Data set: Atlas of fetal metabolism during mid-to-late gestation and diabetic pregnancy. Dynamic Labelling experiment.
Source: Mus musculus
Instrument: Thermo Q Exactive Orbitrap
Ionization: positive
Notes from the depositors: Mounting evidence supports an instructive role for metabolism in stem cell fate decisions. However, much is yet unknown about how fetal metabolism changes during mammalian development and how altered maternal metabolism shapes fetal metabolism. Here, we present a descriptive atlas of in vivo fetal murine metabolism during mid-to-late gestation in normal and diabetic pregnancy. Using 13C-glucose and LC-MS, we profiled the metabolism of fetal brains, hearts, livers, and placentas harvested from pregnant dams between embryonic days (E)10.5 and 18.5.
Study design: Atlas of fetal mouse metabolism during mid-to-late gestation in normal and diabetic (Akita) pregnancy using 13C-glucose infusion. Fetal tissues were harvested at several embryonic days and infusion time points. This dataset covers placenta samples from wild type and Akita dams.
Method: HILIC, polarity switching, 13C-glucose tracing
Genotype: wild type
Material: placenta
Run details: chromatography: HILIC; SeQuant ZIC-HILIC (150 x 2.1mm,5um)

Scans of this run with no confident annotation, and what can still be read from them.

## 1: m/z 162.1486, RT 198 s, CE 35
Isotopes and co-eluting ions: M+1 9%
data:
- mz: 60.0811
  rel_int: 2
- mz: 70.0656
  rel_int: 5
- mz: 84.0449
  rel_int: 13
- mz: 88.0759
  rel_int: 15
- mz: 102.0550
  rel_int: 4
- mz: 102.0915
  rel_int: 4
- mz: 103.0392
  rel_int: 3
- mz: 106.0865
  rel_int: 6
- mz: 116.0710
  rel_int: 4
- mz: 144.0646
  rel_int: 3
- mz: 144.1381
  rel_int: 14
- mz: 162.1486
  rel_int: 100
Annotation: Likely 2-[butyl(2-hydroxyethyl)amino]ethanol, CCCCN(CCO)CCO (C8H19NO2, [M+H]+). Class: Organonitrogen compounds. Estimated probability 0.73.
Possible structures for C8H19NO2 [M+H]+ (probability): 2-[butyl(2-hydroxyethyl)amino]ethanol, CCCCN(CCO)CCO 0.73; none of these 0.27
Fragment ions: 162.1486 = precursor; 144.1381 = C8H18NO+ (loss of H2O); 106.0865 = C4H12NO2+ from *N(CCO)CCO; 102.0915 = C5H12NO+ (loss of C3H8O); 88.0759 = C4H10NO+ (loss of C4H10O); 70.0656 = C4H8N+ (loss of C4H12O2); 60.0811 = C3H10N+

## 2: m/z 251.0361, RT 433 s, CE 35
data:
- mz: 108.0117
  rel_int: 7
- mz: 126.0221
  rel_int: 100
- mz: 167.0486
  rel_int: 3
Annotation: The ion is C4H15N2O6S2+. Estimated probability 0.96.
Fragment ions: 126.0221 = C2H8NO3S+; 108.0117 = C2H6NO2S+

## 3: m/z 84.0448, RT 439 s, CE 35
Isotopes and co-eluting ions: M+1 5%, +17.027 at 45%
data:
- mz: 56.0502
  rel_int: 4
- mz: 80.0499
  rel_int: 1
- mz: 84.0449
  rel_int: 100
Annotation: The ion is C4H6NO+. Estimated probability 0.95.
Fragment ions: 84.0449 = precursor; 56.0502 = C3H6N+ (loss of CO)

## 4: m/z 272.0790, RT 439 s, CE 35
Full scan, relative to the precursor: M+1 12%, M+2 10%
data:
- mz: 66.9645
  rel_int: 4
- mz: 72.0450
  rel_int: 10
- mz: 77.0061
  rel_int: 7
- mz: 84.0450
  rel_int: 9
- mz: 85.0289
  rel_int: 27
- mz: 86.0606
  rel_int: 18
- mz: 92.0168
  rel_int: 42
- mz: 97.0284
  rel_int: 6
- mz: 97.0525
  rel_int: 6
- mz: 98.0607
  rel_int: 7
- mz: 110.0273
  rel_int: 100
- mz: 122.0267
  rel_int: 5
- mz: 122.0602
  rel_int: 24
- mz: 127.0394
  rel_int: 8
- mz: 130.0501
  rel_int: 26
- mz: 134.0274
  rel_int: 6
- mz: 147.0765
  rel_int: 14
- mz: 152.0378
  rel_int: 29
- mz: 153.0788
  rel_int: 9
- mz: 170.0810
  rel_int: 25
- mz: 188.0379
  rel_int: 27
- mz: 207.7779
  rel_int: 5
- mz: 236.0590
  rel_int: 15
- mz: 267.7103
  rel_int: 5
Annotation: Precursor loses 2 H2O to 236.0590, C6H10O5 to 110.0273, C6H12O6 to 92.0168. Low-mass fragments fit 130.0501 C5H8NO3+, 127.0394 C6H7O3+, 98.0607 C5H8NO+, 86.0606 C4H8NO+, 85.0289 C4H5O2+, 84.0450 C4H6NO+, 72.0450 C3H6NO+. Ranked ion formulas (unconfirmed): C8H18NO7S+ 0.41.

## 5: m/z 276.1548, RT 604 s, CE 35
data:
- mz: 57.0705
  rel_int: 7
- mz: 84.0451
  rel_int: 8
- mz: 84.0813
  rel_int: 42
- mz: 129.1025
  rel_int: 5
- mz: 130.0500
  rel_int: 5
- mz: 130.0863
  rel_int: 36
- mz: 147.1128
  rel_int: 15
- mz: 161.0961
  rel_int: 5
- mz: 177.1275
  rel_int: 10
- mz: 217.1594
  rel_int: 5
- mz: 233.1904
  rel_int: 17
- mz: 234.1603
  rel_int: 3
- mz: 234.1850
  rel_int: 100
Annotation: The ion is C11H22N3O5+. Some main peaks are unassigned, so the spectrum may be mixed. The spectrum may be mixed.

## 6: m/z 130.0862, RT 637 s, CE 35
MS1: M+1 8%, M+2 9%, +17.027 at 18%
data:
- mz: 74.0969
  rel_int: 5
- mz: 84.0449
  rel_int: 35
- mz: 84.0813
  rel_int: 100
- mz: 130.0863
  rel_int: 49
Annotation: Likely formula C6H11NO2 ([M+H]+, ion C6H12NO2+). Class: Carboxylic acids and derivatives. Estimated probability 0.87.
Possible structures for C6H11NO2 [M+H]+ (probability): Pipecolic acid, O=C(O)C1CCCCN1 0.13; cycloleucine, NC1(C(=O)O)CCCC1 0.06; N-Methyl-L-proline, CN1CCCC1C(=O)O 0.03; none of these 0.78
Fragment ions: 130.0863 = precursor; 84.0813 = C5H10N+ (loss of CH2O2); 84.0449 = C4H6NO+ (loss of C2H6O); 74.0969 = C4H12N+ (loss of C2O2)

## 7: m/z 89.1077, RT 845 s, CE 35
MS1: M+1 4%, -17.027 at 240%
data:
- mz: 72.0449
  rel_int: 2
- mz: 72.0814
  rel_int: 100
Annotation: Likely Putrescine, NCCCCN (C4H12N2, [M+H]+). Class: Organonitrogen compounds. Estimated probability 0.72.
Possible structures for C4H12N2 [M+H]+ (probability): Putrescine, NCCCCN 0.72; none of these 0.28
Fragment ions: 72.0814 = C4H10N+ (loss of NH3)

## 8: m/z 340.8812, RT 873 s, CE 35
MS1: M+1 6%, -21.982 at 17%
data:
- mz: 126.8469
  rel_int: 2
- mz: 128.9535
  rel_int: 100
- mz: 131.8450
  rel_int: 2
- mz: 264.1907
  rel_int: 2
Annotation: Likely inorganic or metal-containing ion. Estimated probability 0.65.

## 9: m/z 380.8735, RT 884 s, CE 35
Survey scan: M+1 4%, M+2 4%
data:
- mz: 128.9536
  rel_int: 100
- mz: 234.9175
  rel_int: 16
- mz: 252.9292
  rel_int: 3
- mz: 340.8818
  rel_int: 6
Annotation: Likely inorganic or metal-containing ion. Estimated probability 0.80.

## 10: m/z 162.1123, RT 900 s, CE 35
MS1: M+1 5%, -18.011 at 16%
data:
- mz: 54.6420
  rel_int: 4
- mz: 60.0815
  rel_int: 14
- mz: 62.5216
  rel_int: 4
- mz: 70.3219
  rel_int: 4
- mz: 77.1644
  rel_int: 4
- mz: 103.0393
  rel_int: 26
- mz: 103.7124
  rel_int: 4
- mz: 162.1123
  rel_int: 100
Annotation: The ion is C7H16NO3+. A better scan would help confirm this. Estimated probability 0.98.
Fragment ions: 162.1123 = precursor; 103.0393 = C4H7O3+ (loss of C3H9N); 60.0815 = C3H10N+

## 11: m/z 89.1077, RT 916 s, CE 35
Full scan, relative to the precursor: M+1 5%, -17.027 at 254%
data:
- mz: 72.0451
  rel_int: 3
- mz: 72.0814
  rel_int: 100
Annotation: Tentatively Putrescine, NCCCCN or a related isomer (C4H12N2, [M+H]+). Class: Organonitrogen compounds. Estimated probability 0.62.
Possible structures for C4H12N2 [M+H]+ (probability): Putrescine, NCCCCN 0.45; none of these 0.55
Fragment ions: 72.0814 = C4H10N+ (loss of NH3)

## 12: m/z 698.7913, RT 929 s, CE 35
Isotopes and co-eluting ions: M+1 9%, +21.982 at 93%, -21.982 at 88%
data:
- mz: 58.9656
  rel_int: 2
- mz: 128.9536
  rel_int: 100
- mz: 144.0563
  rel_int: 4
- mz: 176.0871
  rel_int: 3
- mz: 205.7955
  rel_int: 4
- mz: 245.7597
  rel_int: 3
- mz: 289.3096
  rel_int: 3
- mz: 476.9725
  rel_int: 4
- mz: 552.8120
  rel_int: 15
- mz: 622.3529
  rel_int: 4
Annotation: Likely inorganic or metal-containing ion. Estimated probability 0.65.

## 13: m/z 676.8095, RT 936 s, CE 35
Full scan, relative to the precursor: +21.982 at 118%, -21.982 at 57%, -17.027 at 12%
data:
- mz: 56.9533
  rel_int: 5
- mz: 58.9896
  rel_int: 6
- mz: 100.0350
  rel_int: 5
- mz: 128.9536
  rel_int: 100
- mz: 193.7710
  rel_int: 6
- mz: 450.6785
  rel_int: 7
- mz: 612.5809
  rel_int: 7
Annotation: Likely inorganic or metal-containing ion. Estimated probability 0.65.

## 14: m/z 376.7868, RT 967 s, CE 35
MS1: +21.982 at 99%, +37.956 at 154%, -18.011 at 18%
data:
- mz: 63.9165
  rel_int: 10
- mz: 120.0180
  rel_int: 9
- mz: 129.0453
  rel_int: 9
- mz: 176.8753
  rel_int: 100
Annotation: Likely inorganic or metal-containing ion. Estimated probability 0.65.

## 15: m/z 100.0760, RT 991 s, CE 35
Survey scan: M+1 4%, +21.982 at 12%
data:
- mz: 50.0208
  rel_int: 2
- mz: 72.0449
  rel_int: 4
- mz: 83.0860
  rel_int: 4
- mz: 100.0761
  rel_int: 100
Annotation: Best ion formula, uncertain: C5H10NO+. A better scan would help confirm this.

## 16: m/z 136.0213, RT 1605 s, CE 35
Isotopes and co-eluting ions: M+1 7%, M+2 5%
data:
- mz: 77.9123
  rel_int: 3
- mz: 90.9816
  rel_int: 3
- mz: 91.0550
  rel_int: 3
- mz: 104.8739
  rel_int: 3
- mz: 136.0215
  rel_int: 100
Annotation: Best ion formula, uncertain: C7H6NS+.

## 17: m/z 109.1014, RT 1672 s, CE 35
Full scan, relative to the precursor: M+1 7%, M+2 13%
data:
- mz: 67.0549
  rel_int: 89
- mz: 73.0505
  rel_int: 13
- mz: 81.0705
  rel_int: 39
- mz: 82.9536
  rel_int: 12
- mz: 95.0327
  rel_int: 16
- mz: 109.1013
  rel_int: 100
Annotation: Best ion formula, uncertain: C8H13+. Estimated probability 0.82.
Fragment ions: 109.1013 = precursor; 81.0705 = C6H9+ (loss of C2H4); 67.0549 = C5H7+ (loss of C3H6)
